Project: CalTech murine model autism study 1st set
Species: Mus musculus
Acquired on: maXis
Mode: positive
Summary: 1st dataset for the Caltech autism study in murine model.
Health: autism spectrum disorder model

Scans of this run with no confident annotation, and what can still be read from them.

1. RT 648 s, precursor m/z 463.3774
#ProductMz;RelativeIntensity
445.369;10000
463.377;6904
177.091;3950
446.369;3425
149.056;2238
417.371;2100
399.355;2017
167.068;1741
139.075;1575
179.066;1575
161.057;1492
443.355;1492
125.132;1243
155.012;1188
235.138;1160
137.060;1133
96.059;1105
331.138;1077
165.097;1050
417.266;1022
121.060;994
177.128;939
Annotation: Tentative composition C29H51O4+.

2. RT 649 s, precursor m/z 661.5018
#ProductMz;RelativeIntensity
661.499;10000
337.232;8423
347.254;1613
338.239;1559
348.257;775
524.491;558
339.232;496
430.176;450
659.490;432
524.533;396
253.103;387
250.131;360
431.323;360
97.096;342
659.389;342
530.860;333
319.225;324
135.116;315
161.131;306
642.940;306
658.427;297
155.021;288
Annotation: Tentative composition C38H70NaO7+. This ion alone may not settle the call.
Peak assignments: m/z 253.103 C11H18NaO5+ | m/z 337.232 C18H34NaO4+ | m/z 339.232 C23H31O2+ | m/z 347.254 C20H36NaO3+ | m/z 661.499 C38H70NaO7+ (precursor)

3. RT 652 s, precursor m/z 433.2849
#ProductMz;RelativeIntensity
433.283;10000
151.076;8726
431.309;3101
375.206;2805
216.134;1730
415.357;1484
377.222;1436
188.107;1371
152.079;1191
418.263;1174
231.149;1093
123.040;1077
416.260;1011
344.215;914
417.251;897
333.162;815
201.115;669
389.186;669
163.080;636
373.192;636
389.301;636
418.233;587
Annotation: Tentative composition C28H37N2O2+. This scan alone may not settle the call.

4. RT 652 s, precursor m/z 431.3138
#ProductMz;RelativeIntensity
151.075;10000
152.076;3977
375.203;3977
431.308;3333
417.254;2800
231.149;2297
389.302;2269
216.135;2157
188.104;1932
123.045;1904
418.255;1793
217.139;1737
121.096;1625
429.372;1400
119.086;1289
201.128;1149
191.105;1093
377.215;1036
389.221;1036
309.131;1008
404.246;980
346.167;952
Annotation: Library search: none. No formula scored well. Mass differences fit C2H2O to 389.302. Small ions: 121.096 C4H13N2O2+, 119.086 C9H11+.

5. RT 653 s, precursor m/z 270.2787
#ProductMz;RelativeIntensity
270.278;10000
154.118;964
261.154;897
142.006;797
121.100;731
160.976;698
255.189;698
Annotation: Composition C17H36NO+; not identified further. This scan alone may not settle the call.

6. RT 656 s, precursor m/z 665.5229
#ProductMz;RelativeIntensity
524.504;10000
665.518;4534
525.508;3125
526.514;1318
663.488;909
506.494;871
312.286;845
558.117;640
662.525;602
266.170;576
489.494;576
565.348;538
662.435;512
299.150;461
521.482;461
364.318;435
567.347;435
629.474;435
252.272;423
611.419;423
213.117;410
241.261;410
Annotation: Tentative composition C35H74N2O7P+.
Peak assignments: m/z 299.150 C14H24N2O3P+ | m/z 506.494 C33H64NO2+ | m/z 524.504 C33H66NO3+ | m/z 665.518 C35H74N2O7P+ (precursor)

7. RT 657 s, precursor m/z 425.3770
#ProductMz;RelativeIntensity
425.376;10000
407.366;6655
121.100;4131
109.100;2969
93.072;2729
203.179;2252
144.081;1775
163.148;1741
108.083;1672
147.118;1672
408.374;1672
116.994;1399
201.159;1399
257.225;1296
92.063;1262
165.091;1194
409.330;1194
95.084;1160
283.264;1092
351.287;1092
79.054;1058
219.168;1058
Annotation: Composition C30H49O+; not identified further.

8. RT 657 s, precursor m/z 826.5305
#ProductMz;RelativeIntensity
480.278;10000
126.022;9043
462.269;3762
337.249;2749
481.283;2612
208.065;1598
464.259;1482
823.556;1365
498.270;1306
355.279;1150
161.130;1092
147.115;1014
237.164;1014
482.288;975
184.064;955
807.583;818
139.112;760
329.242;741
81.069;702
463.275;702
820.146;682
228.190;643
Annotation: Tentative composition C46H78NNaO8P+. This ion alone may not settle the call.
Peak assignments: m/z 81.069 C6H9+ | m/z 147.115 C11H15+ | m/z 237.164 C18H21+

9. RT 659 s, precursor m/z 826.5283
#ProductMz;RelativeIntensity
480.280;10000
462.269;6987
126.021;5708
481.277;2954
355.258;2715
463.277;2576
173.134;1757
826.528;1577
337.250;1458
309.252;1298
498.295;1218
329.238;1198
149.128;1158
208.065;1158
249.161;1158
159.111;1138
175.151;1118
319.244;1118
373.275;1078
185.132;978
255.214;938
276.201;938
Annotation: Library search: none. No formula scored well. Small ions: 149.128 C6H17N2O2+.

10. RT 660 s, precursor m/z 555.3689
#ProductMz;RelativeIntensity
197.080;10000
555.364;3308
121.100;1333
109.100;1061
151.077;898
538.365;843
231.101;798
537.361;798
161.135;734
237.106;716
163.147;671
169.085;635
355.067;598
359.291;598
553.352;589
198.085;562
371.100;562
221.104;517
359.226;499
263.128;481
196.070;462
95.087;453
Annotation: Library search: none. No formula scored well. Small ions: 163.147 C12H19+, 121.100 C9H13+, 109.100 C8H13+.

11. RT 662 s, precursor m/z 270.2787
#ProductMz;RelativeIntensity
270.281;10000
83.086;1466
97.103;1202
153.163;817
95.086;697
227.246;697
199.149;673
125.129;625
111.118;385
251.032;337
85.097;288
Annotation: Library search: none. No formula scored well. Small ions: 153.163 C11H21+, 83.086 C6H11+.

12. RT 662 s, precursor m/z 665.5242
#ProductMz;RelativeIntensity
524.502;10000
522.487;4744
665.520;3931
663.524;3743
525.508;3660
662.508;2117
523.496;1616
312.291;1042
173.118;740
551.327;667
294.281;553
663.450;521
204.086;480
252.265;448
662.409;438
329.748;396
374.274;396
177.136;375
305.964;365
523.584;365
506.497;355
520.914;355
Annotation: Ion C35H74N2O7P+, likely [M+H]+ of C35H73N2O7P; structure open. This scan alone may not settle the call.
Peak assignments: m/z 173.118 C9H17O3+ | m/z 522.487 C33H64NO3+ | m/z 524.502 C33H66NO3+ | m/z 665.520 C35H74N2O7P+ (precursor)

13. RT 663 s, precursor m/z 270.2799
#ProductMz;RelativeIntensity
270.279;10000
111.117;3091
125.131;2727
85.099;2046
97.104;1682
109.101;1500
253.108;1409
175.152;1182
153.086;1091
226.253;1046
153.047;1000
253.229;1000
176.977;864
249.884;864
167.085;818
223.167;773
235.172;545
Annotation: Composition C17H36NO+; not identified further. This scan alone may not settle the call.

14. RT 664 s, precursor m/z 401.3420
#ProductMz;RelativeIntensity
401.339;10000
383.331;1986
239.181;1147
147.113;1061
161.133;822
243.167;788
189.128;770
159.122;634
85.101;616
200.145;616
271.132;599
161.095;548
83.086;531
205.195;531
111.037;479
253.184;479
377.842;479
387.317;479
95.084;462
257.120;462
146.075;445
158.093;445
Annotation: Tentative composition C27H45O2+.

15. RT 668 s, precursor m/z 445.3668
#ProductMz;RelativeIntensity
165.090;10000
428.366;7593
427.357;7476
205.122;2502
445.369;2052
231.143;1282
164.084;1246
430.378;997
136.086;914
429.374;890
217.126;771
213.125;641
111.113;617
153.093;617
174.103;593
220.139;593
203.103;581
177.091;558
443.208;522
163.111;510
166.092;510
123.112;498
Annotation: Tentative composition C29H49O3+. This scan alone may not settle the call.
Peak assignments: m/z 163.111 C11H15O+ | m/z 165.090 C10H13O2+ | m/z 177.091 C11H13O2+ | m/z 205.122 C13H17O2+ | m/z 427.357 C29H47O2+ (loss of H2O) | m/z 445.369 C29H49O3+ (precursor)

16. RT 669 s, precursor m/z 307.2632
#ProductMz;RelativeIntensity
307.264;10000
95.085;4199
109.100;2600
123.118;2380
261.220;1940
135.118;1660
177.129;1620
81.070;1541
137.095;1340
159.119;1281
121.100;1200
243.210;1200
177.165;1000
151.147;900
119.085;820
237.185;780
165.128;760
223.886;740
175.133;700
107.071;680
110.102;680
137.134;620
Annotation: Composition C20H35O2+; not identified further. This scan alone may not settle the call.

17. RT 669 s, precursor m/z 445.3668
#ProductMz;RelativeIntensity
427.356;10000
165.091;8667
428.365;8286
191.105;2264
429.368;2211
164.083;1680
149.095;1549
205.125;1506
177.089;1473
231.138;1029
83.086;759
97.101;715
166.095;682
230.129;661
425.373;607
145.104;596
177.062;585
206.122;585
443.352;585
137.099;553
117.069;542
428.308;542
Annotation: Tentative composition C29H49O3+. This scan alone may not settle the call.
Peak assignments: m/z 83.086 C6H11+ | m/z 97.101 C7H13+ | m/z 117.069 C9H9+ | m/z 149.095 C10H13O+ | m/z 164.083 C10H12O2+• | m/z 165.091 C10H13O2+ | m/z 191.105 C12H15O2+ | m/z 231.138 C15H19O2+ | m/z 427.356 C29H47O2+ (loss of H2O) | m/z 428.365 C29H48O2+•

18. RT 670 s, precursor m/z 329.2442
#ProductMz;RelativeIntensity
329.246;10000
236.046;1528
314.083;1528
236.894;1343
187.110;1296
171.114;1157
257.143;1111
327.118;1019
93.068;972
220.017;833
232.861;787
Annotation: Composition C20H34NaO2+; not identified further. This ion alone may not settle the call.

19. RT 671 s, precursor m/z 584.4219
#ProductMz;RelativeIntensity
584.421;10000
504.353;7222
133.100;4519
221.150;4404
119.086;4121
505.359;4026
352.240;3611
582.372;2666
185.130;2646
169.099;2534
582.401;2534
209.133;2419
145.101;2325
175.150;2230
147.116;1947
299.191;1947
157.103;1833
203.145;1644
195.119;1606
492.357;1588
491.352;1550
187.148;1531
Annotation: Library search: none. No formula scored well. Small ions: 147.116 C11H15+, 145.101 C11H13+, 119.086 C9H11+.

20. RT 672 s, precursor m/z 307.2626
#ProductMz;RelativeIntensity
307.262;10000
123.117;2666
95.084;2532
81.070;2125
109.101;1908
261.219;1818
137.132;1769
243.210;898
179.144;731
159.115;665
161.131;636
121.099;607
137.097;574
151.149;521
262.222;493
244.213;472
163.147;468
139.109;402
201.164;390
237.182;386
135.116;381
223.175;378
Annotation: Ion C20H35O2+, likely [M+H]+ of C20H34O2; structure open.
Peak assignments: m/z 81.070 C6H9+ | m/z 95.084 C7H11+ | m/z 109.101 C8H13+ | m/z 123.117 C9H15+ | m/z 135.116 C10H15+ | m/z 137.132 C10H17+ | m/z 161.131 C12H17+ | m/z 163.147 C12H19+ | m/z 243.210 C18H27+ (loss of C2H8O2) | m/z 307.262 C20H35O2+ (precursor)

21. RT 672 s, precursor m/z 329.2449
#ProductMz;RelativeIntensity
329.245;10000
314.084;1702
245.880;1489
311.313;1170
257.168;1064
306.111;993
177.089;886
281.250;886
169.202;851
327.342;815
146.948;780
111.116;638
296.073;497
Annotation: Composition C20H34NaO2+; not identified further. This ion alone may not settle the call.

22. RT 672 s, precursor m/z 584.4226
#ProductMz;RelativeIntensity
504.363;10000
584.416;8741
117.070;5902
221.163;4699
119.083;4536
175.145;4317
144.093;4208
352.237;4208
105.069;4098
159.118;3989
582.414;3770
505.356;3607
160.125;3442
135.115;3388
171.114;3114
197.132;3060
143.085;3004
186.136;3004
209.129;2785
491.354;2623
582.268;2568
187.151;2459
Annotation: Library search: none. No formula scored well. Small ions: 143.085 C11H11+, 117.070 C9H9+.
